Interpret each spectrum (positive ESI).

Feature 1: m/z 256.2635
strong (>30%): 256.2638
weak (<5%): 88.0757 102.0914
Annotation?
Ion C16H34NO+, likely [M+H]+ of C16H33NO; structure open. Confidence 0.95.
Chance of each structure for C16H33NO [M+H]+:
  Palmitamide, CCCCCCCCCCCCCCCC(N)=O, p=0.46
  none of these, p=0.54

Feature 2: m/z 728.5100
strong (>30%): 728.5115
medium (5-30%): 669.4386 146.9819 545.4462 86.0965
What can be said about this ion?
Tentative composition C38H74NNaO8P+. What was isolated is the M+2 isotope of that ion. Confidence 0.69.

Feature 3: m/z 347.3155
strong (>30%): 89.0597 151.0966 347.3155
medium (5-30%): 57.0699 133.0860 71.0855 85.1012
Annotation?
Likely 2-[2-(2-tetradecoxyethoxy)ethoxy]ethanol, CCCCCCCCCCCCCCOCCOCCOCCO or a close isomer (C20H42O4, [M+H]+). Class: Organooxygen compounds. Confidence 0.71.
Chance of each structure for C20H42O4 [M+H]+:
  2-[2-(2-tetradecoxyethoxy)ethoxy]ethanol, CCCCCCCCCCCCCCOCCOCCOCCO, p=0.71
  none of these, p=0.29

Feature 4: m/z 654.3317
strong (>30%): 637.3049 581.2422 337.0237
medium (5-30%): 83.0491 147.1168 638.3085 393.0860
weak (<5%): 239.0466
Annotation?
Precursor loses NH3 to 637.3049. Tentative composition C33H54NO8P2+. Confidence 0.79.
Chance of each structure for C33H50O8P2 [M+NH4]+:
  CC(C)(C)c1ccc(OP2(=O)OCC3(CO2)COP(=O)(Oc2ccc(C(C)(C)C)cc2C(C)(C)C)OC3)c(C(C)(C)C)c1, p=0.51
  none of these, p=0.49

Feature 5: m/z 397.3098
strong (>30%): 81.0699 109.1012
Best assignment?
Tentative composition C27H41O2+. Confidence 0.73.

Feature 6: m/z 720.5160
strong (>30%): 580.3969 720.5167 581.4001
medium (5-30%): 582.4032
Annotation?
A weak lead: PC 30:1;O, C38H75NO9P, [M]+. A better scan would help confirm this. Confidence 0.81.

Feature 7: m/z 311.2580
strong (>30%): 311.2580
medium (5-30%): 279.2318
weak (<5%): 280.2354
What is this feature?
Precursor loses CH4O to 279.2318. The ion is C19H35O3+. Confidence 0.98.

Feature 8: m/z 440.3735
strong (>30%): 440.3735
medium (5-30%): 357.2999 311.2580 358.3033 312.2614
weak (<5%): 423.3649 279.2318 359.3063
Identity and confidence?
Tentative composition C26H50NO4+. A better scan would help confirm this. Confidence 0.87.

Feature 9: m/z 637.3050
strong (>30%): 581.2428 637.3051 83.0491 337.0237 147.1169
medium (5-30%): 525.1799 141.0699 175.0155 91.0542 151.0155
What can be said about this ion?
Precursor loses C4H8 to 581.2428. Tentative composition C33H51O8P2+. Confidence 0.66.
Chance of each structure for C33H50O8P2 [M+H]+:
  CC(C)(C)c1ccc(OP2(=O)OCC3(CO2)COP(=O)(Oc2ccc(C(C)(C)C)cc2C(C)(C)C)OC3)c(C(C)(C)C)c1, p=0.49
  none of these, p=0.51

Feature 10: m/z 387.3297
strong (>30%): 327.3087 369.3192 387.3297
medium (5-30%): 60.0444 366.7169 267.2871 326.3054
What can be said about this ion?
Precursor loses H2O to 369.3192, C2H4O2 to 327.3087. The ion is C22H44NO4+. What was isolated is the M+1 isotope of that ion.

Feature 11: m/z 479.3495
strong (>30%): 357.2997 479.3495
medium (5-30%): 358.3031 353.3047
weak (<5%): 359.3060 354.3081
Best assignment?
Formula candidates: C25H52O6P+ (score 0.23, explains 61%). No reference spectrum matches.

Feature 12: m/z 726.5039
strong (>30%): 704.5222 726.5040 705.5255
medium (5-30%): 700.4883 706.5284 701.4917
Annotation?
The ion is C38H74NNaO8P+. A better scan would help confirm this. Some main peaks are unassigned, so the spectrum may be mixed.

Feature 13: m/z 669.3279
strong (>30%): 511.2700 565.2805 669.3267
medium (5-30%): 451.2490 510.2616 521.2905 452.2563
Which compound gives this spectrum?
Formula candidates: C37H49O11+ (score 0.30, explains 100%). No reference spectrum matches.

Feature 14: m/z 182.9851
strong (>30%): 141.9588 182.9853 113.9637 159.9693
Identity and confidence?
Reads as inorganic or metal-containing ion. Confidence 0.80.

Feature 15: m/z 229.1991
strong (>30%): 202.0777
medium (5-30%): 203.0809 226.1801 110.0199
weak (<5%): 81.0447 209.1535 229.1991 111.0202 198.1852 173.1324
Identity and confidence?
The ion is C13H26NO2+. What was isolated is the M+1 isotope of that ion.

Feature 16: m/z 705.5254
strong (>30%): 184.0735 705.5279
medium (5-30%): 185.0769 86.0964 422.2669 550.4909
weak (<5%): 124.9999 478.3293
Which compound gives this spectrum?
Probably PC 30:1, C38H74NO8P, as [M+H]+. What was isolated is the M+1 isotope of that ion. Confidence 0.89.

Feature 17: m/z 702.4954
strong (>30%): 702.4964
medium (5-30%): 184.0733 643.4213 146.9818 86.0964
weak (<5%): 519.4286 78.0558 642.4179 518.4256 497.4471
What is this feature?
Precursor loses C3H9N to 643.4213. Tentative composition C36H72NNaO8P+. What was isolated is the M+2 isotope of that ion. Confidence 0.73.

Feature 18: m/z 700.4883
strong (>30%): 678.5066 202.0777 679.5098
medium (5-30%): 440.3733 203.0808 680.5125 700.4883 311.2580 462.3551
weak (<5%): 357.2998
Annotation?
The ion is C36H72NNaO8P+. A better scan would help confirm this. Some main peaks are unassigned, so the spectrum may be mixed.

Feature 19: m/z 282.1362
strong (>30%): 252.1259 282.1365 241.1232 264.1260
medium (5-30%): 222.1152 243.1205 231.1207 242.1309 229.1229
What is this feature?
Precursor loses H2O to 264.1260, CH2O to 252.1259, C2H4O2 to 222.1152. Formula candidates: C14H21ClN3O+ (score 0.24, explains 69%); C13H21N3O2P+ (score 0.09, explains 80%). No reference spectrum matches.

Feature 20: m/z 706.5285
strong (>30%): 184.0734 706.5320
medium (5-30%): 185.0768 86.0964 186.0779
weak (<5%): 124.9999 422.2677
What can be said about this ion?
Probably PC 30:1, C38H74NO8P, as [M+H]+. What was isolated is the M+2 isotope of that ion. Confidence 0.77.

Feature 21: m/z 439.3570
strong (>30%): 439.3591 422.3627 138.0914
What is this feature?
The ion is C30H47O2+. A better scan would help confirm this. Some main peaks are unassigned, so the spectrum may be mixed.

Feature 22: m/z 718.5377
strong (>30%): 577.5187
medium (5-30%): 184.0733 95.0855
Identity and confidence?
Precursor loses C2H8NO4P to 577.5187. The ion is C39H77NO8P+. Confidence 1.00.

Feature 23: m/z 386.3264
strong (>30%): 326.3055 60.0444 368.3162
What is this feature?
Precursor loses H2O to 368.3162, C2H4O2 to 326.3055. The ion is C22H44NO4+. Confidence 0.99.

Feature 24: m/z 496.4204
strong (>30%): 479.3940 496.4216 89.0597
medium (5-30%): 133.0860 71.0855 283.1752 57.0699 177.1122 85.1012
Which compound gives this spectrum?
Precursor loses NH3 to 479.3940. Tentatively 3,6,9,12,15,18-Hexaoxadotriacontan-1-ol, CCCCCCCCCCCCCCOCCOCCOCCOCCOCCOCCO or a related isomer (C26H54O7, [M+NH4]+). Class: Organooxygen compounds. Confidence 0.57.
Chance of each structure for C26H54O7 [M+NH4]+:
  3,6,9,12,15,18-Hexaoxadotriacontan-1-ol, CCCCCCCCCCCCCCOCCOCCOCCOCCOCCOCCO, p=0.57
  none of these, p=0.43

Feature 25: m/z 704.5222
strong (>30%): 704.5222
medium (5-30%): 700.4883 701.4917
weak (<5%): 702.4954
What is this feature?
The ion is C38H75NO8P+. A better scan would help confirm this.

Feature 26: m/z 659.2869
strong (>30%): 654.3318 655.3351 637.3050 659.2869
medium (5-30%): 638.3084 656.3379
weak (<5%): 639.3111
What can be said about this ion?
Tentative composition C33H50NaO8P2+. Another ion of the same compound would help confirm this. Some main peaks are unassigned, so the spectrum may be mixed.

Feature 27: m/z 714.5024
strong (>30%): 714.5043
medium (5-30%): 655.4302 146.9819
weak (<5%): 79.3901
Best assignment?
Precursor loses C3H9N to 655.4302. Ion C37H74NNaO8P+, likely [M+Na]+ of C37H74NO8P; structure open. Class: Glycerophospholipids. Another ion of the same compound would help confirm this. Confidence 0.92.

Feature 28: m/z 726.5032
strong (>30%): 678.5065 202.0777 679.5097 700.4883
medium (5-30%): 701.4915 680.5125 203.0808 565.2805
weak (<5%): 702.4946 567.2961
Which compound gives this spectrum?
Lipid PC 30:1 (C38H74NO8P, [M+Na]+); chains and positions are not fixed. A better scan would help confirm this. Confidence 0.91.

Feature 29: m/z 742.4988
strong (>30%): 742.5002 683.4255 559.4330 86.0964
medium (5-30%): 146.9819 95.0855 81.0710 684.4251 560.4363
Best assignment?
Precursor loses C3H9N to 683.4255. Ion C38H74NNaO9P+, likely [M+Na]+ of C38H74NO9P; structure open. Class: Glycerophospholipids. Confidence 0.86.

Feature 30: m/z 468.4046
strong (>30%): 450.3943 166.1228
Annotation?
Precursor loses H2O to 450.3943. The ion is C28H54NO4+. Confidence 0.97.
